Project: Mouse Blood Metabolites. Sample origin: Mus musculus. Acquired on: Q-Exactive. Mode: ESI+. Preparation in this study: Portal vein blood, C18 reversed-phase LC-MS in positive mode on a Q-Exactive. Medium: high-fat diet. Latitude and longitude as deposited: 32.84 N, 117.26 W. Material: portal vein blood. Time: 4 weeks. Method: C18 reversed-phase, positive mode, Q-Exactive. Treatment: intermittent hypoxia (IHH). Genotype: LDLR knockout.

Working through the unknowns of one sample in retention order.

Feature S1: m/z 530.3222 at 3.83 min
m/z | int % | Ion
62.0604 | 40 | C2H8NO+
67.0546 | 15 | C5H7+
81.0701 | 14 | C6H9+
86.0965 | 17 | C5H12N+
95.0854 | 12 | C7H11+
104.1070 | 100 | C5H14NO+
146.9818 | 18 | 
389.3052 | 58 | C25H41O3+
390.3092 | 17 | 
473.2643 | 42 | C24H42O7P+
Best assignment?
C27H49NO7P+; most likely C27H48NO7P as [M+H]+. No structure assigned. Class: Glycerophospholipids. A better scan would help confirm this. (p = 0.87)

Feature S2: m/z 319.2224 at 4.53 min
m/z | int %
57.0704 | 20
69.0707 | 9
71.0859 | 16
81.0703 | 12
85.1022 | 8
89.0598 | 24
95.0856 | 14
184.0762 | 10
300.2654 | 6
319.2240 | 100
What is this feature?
Small ions: 95.0856 C7H11+, 89.0598 C4H9O2+, 85.1022 C6H13+, 81.0703 C6H9+, 71.0859 C5H11+, 69.0707 C5H9+, 57.0704 C4H9+. Possible markers: 89.0598 (polyethylene glycol unit). Tentative formulas, best first: C15H31N2O5+ 0.36.

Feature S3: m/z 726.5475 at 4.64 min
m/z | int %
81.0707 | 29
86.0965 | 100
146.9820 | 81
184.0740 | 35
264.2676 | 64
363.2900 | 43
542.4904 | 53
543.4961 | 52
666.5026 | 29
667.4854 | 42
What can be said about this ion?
Small ions: 86.0965 C5H12N+, 81.0707 C6H9+.

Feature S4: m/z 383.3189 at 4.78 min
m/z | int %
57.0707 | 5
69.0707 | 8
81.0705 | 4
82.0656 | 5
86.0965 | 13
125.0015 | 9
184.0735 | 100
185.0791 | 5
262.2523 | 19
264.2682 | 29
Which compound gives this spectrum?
Small ions: 86.0965 C5H12N+, 69.0707 C5H9+, 57.0707 C4H9+.

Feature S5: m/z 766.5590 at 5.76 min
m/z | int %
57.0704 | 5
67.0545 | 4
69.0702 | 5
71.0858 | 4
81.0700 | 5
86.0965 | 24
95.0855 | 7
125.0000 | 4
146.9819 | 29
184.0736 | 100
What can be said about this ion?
Small ions: 95.0855 C7H11+, 86.0965 C5H12N+.

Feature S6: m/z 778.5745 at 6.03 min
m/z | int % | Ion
57.0340 | 19 | C3H5O+
57.0704 | 43 | C4H9+
71.0858 | 45 | C5H11+
85.1012 | 30 | C6H13+
86.0965 | 24 | C5H12N+
95.0865 | 8 | C7H11+
146.9819 | 23 | 
184.0736 | 100 | C5H15NO4P+
637.5549 | 15 | C43H73O3+
638.5612 | 8 | C39H77NO3P+
Annotation?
Tentative composition C45H81NO7P+. Class: Glycerophospholipids. (p = 0.80)

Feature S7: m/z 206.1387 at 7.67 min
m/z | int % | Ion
95.0603 | 29 | C5H7N2+
110.0715 | 19 | C5H8N3+
112.0870 | 25 | C5H10N3+
122.0714 | 23 | C6H8N3+
124.0872 | 20 | C6H10N3+
137.0824 | 100 | C6H9N4+
161.0821 | 33 | C8H9N4+
163.0999 | 26 | 
164.0954 | 23 | 
179.0928 | 45 | 
What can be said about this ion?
Tentative composition C10H16N5+. (p = 0.68)

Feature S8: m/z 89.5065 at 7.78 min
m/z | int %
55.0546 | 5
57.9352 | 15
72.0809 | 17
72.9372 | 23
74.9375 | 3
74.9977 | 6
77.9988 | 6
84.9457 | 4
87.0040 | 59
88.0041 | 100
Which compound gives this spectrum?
Not annotated.

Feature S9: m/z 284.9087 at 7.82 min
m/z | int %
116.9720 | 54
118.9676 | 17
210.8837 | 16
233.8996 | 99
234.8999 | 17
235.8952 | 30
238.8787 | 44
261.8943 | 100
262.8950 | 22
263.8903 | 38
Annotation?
Reads as inorganic or metal-containing ion. (p = 0.80)
